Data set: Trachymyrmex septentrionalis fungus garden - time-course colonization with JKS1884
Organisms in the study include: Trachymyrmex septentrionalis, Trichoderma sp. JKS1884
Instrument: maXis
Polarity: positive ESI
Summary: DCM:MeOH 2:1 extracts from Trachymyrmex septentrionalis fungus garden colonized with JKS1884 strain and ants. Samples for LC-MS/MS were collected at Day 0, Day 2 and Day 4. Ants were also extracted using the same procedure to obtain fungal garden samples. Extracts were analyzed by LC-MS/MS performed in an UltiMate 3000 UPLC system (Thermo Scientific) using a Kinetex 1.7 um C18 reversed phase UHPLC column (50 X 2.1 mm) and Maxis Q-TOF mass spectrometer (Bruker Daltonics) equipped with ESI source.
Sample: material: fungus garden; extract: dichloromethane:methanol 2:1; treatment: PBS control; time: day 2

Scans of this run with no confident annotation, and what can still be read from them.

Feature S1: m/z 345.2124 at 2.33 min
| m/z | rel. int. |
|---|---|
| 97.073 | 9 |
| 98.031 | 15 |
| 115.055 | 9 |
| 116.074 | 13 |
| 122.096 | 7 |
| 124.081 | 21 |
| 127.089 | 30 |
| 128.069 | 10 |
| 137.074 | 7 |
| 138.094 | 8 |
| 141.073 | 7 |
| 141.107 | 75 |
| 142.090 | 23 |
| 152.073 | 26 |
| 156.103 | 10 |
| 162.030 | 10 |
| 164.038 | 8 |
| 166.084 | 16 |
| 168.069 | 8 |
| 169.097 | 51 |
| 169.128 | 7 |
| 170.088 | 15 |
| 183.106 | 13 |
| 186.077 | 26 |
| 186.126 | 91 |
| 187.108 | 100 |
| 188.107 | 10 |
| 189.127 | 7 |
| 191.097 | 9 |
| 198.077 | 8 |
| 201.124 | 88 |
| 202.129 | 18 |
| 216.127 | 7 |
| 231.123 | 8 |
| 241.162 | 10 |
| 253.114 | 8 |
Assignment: Small ions: 156.103 C8H14NO2+, 115.055 C9H7+. Formula: undetermined. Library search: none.

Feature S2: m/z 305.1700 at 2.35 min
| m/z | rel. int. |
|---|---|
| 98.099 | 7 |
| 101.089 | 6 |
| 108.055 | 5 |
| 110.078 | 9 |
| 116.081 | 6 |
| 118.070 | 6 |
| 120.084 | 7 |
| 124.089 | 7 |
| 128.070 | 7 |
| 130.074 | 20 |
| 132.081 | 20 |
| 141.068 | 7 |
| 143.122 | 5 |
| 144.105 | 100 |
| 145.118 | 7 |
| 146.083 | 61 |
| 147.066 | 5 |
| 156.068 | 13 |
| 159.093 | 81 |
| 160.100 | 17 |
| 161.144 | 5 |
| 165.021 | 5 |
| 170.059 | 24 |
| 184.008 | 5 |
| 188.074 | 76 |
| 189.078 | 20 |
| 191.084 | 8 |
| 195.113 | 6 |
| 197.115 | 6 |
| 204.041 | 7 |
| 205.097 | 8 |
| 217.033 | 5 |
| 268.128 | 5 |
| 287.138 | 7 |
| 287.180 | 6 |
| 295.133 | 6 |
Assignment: Small ions: 116.081 C4H10N3O+. Formula: undetermined. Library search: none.

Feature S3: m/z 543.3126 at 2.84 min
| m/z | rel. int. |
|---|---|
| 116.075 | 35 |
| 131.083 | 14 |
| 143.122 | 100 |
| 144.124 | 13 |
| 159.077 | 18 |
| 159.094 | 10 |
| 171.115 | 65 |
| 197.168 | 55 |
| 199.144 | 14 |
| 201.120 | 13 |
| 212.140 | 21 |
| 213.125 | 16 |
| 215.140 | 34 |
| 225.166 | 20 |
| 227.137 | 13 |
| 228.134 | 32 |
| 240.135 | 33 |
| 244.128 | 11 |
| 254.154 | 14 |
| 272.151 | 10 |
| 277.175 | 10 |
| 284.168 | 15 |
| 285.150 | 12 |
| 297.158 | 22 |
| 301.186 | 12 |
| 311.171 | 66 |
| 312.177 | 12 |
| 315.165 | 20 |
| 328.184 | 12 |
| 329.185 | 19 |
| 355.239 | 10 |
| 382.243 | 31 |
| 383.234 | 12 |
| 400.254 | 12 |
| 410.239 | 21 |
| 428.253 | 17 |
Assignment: C24H43N6O8+; most likely C24H42N6O8 as [M+H]+. No structure assigned. Confidence 0.92.
Annotated peaks: 131.083: C5H11N2O2+; 159.077: C6H11N2O3+; 171.115: C8H15N2O2+; 199.144: C10H19N2O2+; 212.140: C10H18N3O2+; 213.125: C10H17N2O3+; 215.140: C10H19N2O3+; 225.166: C17H21+; 227.137: C6H19N4O5+; 240.135: C11H18N3O3+; 244.128: C5H18N5O6+; 284.168: C18H22NO2+; 285.150: C18H21O3+; 301.186: C8H25N6O6+; 328.184: C10H26N5O7+; 329.185: C14H25N4O5+; 355.239: C22H31N2O2+; 428.253: C19H34N5O6+
